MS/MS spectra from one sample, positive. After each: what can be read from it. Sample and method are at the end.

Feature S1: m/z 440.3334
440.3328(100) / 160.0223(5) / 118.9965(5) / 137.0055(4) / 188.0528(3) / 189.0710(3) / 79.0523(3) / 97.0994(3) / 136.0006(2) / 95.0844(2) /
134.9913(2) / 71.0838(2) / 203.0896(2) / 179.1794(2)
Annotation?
Ion formula probably C25H46NO5+. A better scan would help confirm this. tR 35.0 min.

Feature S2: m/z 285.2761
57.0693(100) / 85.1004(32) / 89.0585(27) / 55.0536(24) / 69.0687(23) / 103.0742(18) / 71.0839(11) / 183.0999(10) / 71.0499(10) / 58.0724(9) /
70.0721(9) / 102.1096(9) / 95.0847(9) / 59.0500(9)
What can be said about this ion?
[M+H]+ of C18H36O2; probably stearic acid, CCCCCCCCCCCCCCCCCC(=O)O or a near isomer. tR 34.8 min.
Peak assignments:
103.0742 C5H11O2+
95.0847 C7H11+
85.1004 C6H13+
71.0839 C5H11+
69.0687 C5H9+
57.0693 C4H9+
55.0536 C4H7+
Ranked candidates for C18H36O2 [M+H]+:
stearic acid, CCCCCCCCCCCCCCCCCC(=O)O: 49%
ethyl hexadecanoate, CCCCCCCCCCCCCCCC(=O)OCC: 6%
something else: 45%

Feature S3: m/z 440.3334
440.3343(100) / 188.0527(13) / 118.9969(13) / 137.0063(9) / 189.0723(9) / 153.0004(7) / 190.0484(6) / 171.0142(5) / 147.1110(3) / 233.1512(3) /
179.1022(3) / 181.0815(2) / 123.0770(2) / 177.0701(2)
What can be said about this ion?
Ion formula probably C25H46NO5+. A better scan would help confirm this. tR 34.9 min.

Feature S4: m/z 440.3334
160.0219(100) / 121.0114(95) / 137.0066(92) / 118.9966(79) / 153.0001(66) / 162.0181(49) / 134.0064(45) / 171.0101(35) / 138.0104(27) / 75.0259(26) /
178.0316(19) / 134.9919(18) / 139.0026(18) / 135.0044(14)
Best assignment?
Ion formula probably C25H46NO5+. This spectrum alone may not be enough to confirm it. tR 34.8 min.

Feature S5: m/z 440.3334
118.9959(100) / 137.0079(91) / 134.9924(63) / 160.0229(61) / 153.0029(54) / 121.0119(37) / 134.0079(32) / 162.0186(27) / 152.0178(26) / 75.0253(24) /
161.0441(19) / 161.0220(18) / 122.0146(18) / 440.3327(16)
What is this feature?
Ion formula probably C25H46NO5+. A better scan would help confirm this. tR 35.1 min.

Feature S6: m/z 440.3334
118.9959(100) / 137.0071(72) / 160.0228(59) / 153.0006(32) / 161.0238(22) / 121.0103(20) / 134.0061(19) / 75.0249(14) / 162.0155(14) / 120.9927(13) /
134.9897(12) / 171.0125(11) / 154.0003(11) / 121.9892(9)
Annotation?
Ion formula probably C25H46NO5+. A better scan would help confirm this. Some main peaks are unassigned, so the spectrum may be mixed. tR 35.0 min.

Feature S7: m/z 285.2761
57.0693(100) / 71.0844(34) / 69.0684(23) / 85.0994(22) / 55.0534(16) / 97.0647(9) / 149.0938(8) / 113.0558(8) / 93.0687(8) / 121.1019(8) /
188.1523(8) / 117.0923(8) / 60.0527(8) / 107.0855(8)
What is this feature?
C18H37O2+; most likely C18H36O2 as [M+H]+. No structure assigned. tR 35.1 min.
Peak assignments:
107.0855 C8H11+
97.0647 C6H9O+
93.0687 C7H9+
85.0994 C6H13+
71.0844 C5H11+
69.0684 C5H9+
57.0693 C4H9+
55.0534 C4H7+
Ranked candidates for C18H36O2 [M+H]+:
stearic acid, CCCCCCCCCCCCCCCCCC(=O)O: 44%
ethyl hexadecanoate, CCCCCCCCCCCCCCCC(=O)OCC: 4%
something else: 52%

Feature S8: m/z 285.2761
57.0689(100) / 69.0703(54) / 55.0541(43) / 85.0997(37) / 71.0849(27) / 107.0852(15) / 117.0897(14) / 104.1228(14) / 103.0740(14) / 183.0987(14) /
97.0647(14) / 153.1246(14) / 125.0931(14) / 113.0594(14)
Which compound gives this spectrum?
[M+H]+ of C18H36O2; probably stearic acid, CCCCCCCCCCCCCCCCCC(=O)O or a near isomer. tR 34.9 min.
Peak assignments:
117.0897 C6H13O2+
107.0852 C8H11+
103.0740 C5H11O2+
97.0647 C6H9O+
85.0997 C6H13+
71.0849 C5H11+
69.0703 C5H9+
57.0689 C4H9+
55.0541 C4H7+
Ranked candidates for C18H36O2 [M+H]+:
stearic acid, CCCCCCCCCCCCCCCCCC(=O)O: 29%
2,4,6,8-tetramethyltetradecanoic acid, CCCCCCC(C)CC(C)CC(C)CC(C)C(=O)O: 4%
something else: 67%

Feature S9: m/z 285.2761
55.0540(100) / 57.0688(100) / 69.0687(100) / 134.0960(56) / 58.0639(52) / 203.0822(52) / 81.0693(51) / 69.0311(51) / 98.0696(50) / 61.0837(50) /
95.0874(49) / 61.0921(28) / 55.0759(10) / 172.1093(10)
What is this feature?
C18H37O2+; most likely C18H36O2 as [M+H]+. No structure assigned. Some main peaks are unassigned, so the spectrum may be mixed. tR 34.9 min.

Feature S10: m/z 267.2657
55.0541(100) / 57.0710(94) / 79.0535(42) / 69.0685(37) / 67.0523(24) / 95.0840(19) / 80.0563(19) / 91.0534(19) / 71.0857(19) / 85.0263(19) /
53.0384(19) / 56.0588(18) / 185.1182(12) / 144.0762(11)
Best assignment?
The ion is C18H35O+. A better scan would help confirm this. tR 34.8 min.
Peak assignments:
95.0840 C7H11+
79.0535 C6H7+
71.0857 C5H11+
69.0685 C5H9+
55.0541 C4H7+
53.0384 C4H5+
Ranked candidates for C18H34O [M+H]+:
octadecenal, CCCCCCCCC=CCCCCCCCC=O: 5%
something else: 95%

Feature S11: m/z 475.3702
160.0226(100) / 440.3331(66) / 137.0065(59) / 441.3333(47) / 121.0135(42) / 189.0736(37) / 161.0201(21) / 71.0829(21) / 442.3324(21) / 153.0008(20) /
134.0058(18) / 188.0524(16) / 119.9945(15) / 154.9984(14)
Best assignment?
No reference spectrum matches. Formula: undetermined. Mass differences fit H2O + NH3 to 440.3331. tR 34.7 min.

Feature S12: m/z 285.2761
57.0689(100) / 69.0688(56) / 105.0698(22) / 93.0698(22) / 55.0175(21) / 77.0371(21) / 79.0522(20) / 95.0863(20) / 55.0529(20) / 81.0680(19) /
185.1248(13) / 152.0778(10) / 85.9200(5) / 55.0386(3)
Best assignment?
[M+H]+ of C18H36O2; probably stearic acid, CCCCCCCCCCCCCCCCCC(=O)O or a near isomer. tR 35.0 min.
Peak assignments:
93.0698 C7H9+
69.0688 C5H9+
57.0689 C4H9+
55.0529 C4H7+
55.0175 C3H3O+
Ranked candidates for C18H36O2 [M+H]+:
stearic acid, CCCCCCCCCCCCCCCCCC(=O)O: 85%
something else: 15%

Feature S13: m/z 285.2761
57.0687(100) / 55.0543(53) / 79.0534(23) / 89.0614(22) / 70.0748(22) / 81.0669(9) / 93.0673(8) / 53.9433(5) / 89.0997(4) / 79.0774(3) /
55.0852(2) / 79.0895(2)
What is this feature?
C18H37O2+; most likely C18H36O2 as [M+H]+. No structure assigned. tR 34.7 min.
Peak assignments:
79.0534 C6H7+
57.0687 C4H9+
55.0543 C4H7+
Ranked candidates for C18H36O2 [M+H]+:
stearic acid, CCCCCCCCCCCCCCCCCC(=O)O: 44%
ethyl hexadecanoate, CCCCCCCCCCCCCCCC(=O)OCC: 4%
Methyl heptadecanoate, CCCCCCCCCCCCCCCCC(=O)OC: 3%
Hexyl laurate, CCCCCCCCCCCC(=O)OCCCCCC: 3%
something else: 46%

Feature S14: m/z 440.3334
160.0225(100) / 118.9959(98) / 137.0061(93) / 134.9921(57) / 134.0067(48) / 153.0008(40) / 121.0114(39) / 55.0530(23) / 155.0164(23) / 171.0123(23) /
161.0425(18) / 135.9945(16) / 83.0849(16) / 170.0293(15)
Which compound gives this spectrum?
Ion formula probably C25H46NO5+. A better scan would help confirm this. tR 34.9 min.
Peak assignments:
161.0425 C6H9O5+
160.0225 C5H6NO5+
134.0067 C3H4NO5+
121.0114 C3H5O5+
118.9959 C3H3O5+
83.0849 C6H11+
55.0530 C4H7+

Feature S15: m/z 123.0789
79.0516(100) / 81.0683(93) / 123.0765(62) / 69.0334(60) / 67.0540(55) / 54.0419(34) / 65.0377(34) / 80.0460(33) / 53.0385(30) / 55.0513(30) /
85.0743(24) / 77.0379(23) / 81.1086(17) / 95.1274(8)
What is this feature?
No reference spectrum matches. Formula: undetermined. Mass differences fit C2H2O to 81.0683, C2H6O to 77.0379. Fragments with one fitting formula: 77.0379 C6H5+, 69.0334 C4H5O+, 67.0540 C5H7+, 65.0377 C5H5+, 53.0385 C4H5+. tR 35.1 min.

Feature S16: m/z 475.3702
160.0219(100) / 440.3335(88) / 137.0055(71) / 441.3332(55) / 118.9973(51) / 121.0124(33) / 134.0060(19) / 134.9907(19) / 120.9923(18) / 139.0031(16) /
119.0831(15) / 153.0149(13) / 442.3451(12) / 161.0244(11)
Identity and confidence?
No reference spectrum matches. Formula: undetermined. Mass differences fit H2O + NH3 to 440.3335. tR 35.0 min.

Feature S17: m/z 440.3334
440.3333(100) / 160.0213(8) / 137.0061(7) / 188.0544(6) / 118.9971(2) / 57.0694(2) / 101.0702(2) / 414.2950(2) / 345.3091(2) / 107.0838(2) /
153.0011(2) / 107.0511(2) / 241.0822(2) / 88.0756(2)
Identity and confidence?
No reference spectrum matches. Formula: undetermined. Fragments with one fitting formula: 101.0702 C4H9N2O+, 88.0756 C4H10NO+, 57.0694 C4H9+. tR 34.7 min.

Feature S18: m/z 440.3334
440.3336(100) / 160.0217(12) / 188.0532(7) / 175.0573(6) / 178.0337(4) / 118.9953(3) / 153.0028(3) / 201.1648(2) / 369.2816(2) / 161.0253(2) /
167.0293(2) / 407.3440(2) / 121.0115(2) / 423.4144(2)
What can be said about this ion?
Ion formula probably C25H46NO5+. A better scan would help confirm this. tR 35.1 min.

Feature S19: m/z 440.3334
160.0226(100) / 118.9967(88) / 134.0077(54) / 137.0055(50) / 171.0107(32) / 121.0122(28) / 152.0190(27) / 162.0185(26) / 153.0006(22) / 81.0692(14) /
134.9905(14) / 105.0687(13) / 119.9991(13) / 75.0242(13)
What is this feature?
Ion formula probably C25H46NO5+. A better scan would help confirm this. tR 35.0 min.
Peak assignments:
160.0226 C5H6NO5+
134.0077 C3H4NO5+
121.0122 C3H5O5+
118.9967 C3H3O5+
105.0687 C8H9+
81.0692 C6H9+

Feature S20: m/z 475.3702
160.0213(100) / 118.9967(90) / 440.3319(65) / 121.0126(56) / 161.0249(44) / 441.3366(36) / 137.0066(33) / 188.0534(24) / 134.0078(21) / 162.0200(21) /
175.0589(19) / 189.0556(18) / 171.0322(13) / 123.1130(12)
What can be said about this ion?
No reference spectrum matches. Formula: undetermined. Mass differences fit H2O + NH3 to 440.3319. tR 34.7 min.

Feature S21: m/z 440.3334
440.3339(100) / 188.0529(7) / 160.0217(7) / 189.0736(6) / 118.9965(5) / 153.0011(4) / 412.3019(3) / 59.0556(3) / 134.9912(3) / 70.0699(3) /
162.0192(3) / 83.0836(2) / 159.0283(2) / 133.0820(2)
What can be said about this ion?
Ion formula probably C25H46NO5+. tR 35.0 min.

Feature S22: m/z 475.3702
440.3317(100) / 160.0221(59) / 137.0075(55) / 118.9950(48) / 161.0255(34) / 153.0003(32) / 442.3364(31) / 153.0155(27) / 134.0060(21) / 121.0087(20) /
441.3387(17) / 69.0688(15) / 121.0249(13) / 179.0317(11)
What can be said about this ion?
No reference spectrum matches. Formula: undetermined. Mass differences fit H2O + NH3 to 440.3317. Fragments with one fitting formula: 69.0688 C5H9+. tR 34.8 min.

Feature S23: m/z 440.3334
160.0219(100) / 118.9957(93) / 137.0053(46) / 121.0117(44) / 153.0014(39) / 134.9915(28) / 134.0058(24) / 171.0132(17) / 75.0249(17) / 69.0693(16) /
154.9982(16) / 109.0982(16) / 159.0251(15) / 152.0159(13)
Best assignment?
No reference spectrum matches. Formula: undetermined. Fragments with one fitting formula: 69.0693 C5H9+. tR 34.7 min.

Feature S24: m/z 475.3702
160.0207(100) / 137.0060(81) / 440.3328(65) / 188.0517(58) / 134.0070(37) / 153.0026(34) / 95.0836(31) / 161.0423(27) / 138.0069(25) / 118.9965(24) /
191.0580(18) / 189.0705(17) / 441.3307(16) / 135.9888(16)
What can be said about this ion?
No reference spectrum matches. Formula: undetermined. Mass differences fit H2O + NH3 to 440.3328. tR 35.0 min.

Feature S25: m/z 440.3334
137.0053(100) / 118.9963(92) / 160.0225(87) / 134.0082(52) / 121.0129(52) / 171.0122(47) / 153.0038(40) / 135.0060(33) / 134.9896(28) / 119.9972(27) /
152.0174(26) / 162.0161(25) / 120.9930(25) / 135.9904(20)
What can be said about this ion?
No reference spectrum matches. Formula: undetermined. tR 34.7 min.

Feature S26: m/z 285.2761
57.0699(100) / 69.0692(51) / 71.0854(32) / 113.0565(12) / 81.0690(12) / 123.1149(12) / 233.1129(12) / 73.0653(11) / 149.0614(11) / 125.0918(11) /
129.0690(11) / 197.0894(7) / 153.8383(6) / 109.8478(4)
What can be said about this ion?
C18H37O2+; most likely C18H36O2 as [M+H]+. No structure assigned. Class: Fatty Acyls. tR 35.0 min.
Peak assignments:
123.1149 C9H15+
81.0690 C6H9+
71.0854 C5H11+
69.0692 C5H9+
57.0699 C4H9+
Ranked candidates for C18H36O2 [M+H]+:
stearic acid, CCCCCCCCCCCCCCCCCC(=O)O: 17%
Butyl myristate, CCCCCCCCCCCCCC(=O)OCCCC: 7%
ethyl hexadecanoate, CCCCCCCCCCCCCCCC(=O)OCC: 4%
something else: 72%

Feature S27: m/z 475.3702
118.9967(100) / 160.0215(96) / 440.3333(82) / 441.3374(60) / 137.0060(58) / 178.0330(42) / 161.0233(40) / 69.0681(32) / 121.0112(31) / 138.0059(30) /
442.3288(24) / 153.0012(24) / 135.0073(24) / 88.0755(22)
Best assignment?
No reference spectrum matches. Formula: undetermined. Mass differences fit H2O + NH3 to 440.3333. Fragments with one fitting formula: 88.0755 C4H10NO+. tR 34.9 min.

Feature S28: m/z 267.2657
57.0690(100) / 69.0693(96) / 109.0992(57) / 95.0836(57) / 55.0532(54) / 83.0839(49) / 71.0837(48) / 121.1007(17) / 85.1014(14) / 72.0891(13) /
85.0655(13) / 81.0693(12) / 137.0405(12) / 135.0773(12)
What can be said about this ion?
C18H35O+; most likely C18H34O as [M+H]+. No structure assigned. tR 34.8 min.
Peak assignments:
121.1007 C9H13+
109.0992 C8H13+
85.1014 C6H13+
83.0839 C6H11+
81.0693 C6H9+
69.0693 C5H9+
57.0690 C4H9+
55.0532 C4H7+

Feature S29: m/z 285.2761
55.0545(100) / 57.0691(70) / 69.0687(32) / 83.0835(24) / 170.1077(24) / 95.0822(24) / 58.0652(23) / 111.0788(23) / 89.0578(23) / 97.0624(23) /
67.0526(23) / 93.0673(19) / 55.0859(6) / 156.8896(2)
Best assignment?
C18H37O2+; most likely C18H36O2 as [M+H]+. No structure assigned. tR 35.1 min.
Peak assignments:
111.0788 C7H11O+
69.0687 C5H9+
67.0526 C5H7+
57.0691 C4H9+
55.0545 C4H7+
Ranked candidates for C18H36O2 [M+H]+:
stearic acid, CCCCCCCCCCCCCCCCCC(=O)O: 17%
something else: 83%

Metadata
Acquired on: 6520 Quadrupole Time-of-Flight LC/MS
Sample metadata: run type: blank
Project: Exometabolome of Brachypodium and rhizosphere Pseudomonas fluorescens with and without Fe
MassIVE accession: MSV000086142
